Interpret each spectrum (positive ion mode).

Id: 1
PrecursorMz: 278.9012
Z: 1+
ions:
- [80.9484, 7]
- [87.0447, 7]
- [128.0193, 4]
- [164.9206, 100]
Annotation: Reads as inorganic or metal-containing ion. This scan alone may not settle the call. Estimated probability 0.78. Retention time: 0.8 min.

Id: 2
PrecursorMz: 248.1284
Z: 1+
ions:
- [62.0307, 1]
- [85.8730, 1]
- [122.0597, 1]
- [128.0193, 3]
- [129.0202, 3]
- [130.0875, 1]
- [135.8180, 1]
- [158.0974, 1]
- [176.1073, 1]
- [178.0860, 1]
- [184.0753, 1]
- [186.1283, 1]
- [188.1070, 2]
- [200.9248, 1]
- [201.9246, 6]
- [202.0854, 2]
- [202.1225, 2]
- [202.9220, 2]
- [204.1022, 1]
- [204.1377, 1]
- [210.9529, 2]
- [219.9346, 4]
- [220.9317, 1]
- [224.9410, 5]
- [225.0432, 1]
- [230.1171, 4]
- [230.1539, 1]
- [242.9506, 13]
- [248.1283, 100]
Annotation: Ion formula probably C14H18NO3+. This ion alone may not settle the call. Retention time: 0.8 min.

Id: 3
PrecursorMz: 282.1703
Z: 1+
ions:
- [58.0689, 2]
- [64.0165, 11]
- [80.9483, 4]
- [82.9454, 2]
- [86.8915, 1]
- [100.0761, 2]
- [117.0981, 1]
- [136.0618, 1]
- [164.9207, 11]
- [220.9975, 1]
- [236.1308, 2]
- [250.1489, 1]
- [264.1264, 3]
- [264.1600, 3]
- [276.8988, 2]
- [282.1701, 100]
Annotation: The ion is C15H24NO4+. Retention time: 0.9 min.

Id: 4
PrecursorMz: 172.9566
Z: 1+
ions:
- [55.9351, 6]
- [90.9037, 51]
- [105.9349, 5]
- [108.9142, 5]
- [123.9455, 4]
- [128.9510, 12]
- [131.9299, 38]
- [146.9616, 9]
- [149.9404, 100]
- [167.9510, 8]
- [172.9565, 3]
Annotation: Reads as inorganic or metal-containing ion. Estimated probability 0.80. Retention time: 0.9 min.

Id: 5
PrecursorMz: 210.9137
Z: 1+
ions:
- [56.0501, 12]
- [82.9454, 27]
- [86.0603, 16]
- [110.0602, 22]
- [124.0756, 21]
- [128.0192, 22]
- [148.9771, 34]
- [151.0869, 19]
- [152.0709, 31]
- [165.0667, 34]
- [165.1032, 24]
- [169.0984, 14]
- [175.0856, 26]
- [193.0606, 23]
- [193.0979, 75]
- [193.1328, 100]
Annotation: No confident match or formula. Retention time: 0.9 min.

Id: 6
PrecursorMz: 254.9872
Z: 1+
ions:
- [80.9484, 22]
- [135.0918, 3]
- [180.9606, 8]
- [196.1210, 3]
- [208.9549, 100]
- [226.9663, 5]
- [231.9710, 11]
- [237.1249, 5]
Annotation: Reads as inorganic or metal-containing ion. Estimated probability 0.80. Retention time: 0.9 min.

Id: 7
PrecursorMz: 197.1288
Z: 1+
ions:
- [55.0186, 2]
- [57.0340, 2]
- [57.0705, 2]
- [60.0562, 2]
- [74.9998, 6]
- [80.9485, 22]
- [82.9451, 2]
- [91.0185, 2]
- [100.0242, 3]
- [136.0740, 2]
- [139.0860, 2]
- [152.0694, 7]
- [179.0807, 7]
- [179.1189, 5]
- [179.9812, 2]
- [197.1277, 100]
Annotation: Ion formula probably C10H17N2O2+. This scan alone may not settle the call. Retention time: 0.9 min.

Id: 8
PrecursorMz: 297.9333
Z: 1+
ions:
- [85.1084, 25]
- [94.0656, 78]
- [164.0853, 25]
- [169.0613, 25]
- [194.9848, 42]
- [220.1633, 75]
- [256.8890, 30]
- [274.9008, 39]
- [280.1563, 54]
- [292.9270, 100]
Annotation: Reads as inorganic or metal-containing ion. This scan alone may not settle the call. Estimated probability 0.78. Retention time: 0.9 min.

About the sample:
Source given for the study: environmental samples
Instrument: Q Exactive
Sample: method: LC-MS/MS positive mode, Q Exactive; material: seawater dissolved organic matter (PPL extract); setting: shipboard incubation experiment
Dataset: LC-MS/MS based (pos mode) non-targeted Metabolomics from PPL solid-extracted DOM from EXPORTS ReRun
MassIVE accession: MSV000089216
